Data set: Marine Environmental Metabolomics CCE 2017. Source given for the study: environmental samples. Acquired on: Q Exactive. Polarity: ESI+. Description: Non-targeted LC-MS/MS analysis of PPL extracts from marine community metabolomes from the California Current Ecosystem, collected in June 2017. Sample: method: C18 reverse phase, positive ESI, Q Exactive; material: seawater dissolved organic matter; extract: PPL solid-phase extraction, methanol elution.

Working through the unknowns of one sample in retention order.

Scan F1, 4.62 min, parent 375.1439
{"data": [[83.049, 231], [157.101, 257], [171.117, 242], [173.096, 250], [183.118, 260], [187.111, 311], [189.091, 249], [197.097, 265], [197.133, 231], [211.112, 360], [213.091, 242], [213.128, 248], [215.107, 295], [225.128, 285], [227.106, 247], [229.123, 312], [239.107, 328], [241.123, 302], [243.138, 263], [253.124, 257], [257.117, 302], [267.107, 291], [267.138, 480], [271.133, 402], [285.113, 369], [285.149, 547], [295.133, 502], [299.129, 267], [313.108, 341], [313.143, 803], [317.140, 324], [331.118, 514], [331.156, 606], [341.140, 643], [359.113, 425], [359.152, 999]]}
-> Small ions: 173.096 C12H13O+, 171.117 C13H15+, 83.049 C5H7O+.

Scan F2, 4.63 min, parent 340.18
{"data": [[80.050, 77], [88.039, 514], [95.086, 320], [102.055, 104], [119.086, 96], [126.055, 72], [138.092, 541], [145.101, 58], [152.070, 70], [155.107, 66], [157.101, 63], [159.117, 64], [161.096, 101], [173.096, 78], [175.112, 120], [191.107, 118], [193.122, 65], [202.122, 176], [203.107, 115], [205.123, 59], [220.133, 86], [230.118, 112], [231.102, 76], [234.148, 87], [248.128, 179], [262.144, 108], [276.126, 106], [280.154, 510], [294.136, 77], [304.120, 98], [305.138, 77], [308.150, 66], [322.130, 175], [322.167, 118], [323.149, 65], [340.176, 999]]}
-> Likely calcium adduct ion: CaC16H30NO4+.

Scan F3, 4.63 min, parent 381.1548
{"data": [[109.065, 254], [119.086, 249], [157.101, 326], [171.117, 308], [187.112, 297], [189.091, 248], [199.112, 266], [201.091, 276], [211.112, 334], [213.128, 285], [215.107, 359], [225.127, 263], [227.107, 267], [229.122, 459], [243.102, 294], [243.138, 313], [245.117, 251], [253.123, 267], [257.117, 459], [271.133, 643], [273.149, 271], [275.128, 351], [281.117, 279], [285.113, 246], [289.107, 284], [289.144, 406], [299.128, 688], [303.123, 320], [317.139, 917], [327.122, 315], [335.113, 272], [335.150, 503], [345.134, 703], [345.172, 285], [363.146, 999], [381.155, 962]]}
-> Small ions: 171.117 C13H15+, 119.086 C9H11+, 109.065 C7H9O+.

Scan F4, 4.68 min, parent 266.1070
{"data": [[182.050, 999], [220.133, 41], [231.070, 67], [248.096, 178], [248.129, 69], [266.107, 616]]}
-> No annotation.

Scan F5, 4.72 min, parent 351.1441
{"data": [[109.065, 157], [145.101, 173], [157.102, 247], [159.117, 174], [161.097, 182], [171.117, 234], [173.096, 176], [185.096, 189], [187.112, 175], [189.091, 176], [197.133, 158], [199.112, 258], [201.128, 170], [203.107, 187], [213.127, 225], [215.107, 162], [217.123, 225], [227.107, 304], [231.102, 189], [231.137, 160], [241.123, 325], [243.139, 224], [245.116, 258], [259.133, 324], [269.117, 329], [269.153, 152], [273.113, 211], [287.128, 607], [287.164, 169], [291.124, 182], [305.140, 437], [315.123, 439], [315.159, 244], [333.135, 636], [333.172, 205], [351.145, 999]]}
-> Small ions: 171.117 C13H15+, 159.117 C12H15+, 109.065 C7H9O+.

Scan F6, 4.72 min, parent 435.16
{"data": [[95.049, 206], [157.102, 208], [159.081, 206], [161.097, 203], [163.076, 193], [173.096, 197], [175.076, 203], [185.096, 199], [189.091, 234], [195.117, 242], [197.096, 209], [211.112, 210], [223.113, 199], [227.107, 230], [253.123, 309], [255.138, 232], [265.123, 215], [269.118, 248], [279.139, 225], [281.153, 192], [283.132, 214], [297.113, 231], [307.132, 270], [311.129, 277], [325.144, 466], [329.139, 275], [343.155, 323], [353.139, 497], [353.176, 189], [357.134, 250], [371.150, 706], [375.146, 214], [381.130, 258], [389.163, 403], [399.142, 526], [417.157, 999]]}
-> Small ions: 95.049 C6H7O+.

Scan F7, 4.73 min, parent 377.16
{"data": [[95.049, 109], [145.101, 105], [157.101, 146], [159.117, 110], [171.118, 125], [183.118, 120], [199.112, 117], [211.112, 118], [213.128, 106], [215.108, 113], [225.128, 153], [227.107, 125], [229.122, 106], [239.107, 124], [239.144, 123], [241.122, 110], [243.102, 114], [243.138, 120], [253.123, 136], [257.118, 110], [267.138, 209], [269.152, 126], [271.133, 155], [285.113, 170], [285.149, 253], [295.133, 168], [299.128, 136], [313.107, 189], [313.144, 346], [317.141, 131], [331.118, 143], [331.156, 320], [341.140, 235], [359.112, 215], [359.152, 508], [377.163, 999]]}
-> Small ions: 159.117 C12H15+, 95.049 C6H7O+.

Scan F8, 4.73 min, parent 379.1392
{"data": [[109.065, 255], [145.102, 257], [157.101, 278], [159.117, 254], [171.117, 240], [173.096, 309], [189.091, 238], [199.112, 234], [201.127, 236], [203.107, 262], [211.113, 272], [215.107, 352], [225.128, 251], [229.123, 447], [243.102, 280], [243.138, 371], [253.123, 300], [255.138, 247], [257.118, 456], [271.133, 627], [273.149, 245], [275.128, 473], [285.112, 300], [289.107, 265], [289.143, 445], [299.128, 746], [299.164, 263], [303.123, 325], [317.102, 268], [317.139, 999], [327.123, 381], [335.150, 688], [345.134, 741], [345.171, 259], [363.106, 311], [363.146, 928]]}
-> Small ions: 171.117 C13H15+, 159.117 C12H15+, 109.065 C7H9O+.

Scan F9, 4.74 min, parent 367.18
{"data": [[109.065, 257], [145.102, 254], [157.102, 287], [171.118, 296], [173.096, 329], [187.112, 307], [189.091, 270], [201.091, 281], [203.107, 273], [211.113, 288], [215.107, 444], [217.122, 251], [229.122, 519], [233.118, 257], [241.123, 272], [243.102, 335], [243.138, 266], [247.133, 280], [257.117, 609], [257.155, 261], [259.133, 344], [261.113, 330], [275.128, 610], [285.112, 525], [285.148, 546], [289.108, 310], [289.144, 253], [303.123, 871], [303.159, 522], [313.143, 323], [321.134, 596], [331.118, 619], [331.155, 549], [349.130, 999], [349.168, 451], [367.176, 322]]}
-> Small ions: 109.065 C7H9O+.

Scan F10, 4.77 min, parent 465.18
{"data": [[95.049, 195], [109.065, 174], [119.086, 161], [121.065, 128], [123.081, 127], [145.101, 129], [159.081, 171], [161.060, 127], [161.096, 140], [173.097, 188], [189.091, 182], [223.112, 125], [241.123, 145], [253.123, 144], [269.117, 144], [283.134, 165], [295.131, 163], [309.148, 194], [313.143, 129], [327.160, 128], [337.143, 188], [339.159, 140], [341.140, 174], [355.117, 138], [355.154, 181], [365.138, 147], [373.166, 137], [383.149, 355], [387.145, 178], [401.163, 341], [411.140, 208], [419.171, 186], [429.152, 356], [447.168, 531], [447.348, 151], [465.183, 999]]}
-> Small ions: 123.081 C8H11O+, 121.065 C8H9O+, 119.086 C9H11+, 109.065 C7H9O+, 95.049 C6H7O+.

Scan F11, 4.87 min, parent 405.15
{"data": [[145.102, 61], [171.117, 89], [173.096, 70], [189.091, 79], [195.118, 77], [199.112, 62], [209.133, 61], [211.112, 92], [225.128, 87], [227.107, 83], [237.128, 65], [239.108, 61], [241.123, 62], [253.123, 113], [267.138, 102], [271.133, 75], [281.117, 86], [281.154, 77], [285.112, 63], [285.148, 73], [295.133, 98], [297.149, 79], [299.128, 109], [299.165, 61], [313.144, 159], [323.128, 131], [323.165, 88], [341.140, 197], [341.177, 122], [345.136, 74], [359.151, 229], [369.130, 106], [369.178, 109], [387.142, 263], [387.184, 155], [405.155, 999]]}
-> Small ions: 171.117 C13H15+.

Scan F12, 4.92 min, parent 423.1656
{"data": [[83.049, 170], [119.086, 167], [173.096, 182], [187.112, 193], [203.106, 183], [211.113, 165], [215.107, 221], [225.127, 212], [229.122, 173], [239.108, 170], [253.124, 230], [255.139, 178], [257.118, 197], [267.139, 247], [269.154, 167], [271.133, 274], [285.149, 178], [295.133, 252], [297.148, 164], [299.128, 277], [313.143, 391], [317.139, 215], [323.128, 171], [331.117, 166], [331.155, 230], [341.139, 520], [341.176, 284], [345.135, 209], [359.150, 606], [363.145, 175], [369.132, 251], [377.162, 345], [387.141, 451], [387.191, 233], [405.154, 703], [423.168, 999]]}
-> Small ions: 119.086 C9H11+, 83.049 C5H7O+.

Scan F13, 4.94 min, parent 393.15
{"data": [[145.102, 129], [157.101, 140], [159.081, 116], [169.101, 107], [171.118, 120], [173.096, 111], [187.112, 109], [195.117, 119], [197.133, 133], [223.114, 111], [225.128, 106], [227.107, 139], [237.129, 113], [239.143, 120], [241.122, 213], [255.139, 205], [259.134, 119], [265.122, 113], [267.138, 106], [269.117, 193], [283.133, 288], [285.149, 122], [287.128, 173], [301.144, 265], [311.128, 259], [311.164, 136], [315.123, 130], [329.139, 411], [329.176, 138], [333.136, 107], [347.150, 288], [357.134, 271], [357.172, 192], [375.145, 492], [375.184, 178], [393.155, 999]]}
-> Likely calcium adduct ion: CaC15H31NO6S+.

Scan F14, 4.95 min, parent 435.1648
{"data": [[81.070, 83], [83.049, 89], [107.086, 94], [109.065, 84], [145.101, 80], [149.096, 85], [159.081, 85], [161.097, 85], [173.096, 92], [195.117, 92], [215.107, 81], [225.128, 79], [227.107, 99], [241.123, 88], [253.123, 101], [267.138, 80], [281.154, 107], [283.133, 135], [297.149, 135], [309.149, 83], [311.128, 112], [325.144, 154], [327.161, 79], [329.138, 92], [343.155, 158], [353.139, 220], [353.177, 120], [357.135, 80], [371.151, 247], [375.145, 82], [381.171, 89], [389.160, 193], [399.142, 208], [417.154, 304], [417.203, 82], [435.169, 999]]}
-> Small ions: 149.096 C10H13O+, 109.065 C7H9O+, 107.086 C8H11+, 83.049 C5H7O+, 81.070 C6H9+.

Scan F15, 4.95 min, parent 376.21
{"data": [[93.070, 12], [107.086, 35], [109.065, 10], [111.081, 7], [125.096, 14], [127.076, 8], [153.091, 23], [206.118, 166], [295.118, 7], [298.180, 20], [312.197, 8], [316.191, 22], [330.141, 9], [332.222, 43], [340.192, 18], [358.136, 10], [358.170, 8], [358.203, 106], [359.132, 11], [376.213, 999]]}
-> Small ions: 153.091 C9H13O2+, 125.096 C8H13O+, 109.065 C7H9O+, 107.086 C8H11+, 93.070 C7H9+.

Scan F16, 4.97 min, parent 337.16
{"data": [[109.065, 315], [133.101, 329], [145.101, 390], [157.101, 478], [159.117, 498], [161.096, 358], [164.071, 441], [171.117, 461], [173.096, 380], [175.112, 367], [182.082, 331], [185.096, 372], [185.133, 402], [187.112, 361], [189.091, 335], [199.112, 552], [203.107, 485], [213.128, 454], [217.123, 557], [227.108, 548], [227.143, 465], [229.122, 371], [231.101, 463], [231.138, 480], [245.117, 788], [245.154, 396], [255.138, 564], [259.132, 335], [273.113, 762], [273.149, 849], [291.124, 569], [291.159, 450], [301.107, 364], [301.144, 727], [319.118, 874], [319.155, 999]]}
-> Likely calcium adduct ion: CaC13H31NO4S+.
